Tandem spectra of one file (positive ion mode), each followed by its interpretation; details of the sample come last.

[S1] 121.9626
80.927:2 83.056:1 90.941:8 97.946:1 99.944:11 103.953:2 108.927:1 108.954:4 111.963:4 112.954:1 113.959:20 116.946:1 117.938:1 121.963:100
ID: Reads as inorganic or metal-containing ion. Estimated probability 0.80. tR 7.5 min.

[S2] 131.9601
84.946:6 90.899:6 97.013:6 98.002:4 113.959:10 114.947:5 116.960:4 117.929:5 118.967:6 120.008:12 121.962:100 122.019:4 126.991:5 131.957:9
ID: Reads as inorganic or metal-containing ion. A better scan would help confirm this. Estimated probability 0.78. tR 7.5 min.

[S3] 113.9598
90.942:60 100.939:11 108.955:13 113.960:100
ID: Reads as inorganic or metal-containing ion. Estimated probability 0.80. tR 7.5 min.

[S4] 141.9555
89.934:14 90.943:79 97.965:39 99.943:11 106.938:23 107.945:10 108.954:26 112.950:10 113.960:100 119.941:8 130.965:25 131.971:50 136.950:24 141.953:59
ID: Reads as inorganic or metal-containing ion. Estimated probability 0.80. tR 7.6 min.

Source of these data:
Organism or sample type: Homo sapiens
Acquired on: maXis
Sample: material: skin; clinical group: healthy
Project: DrugMetabolism
Accession: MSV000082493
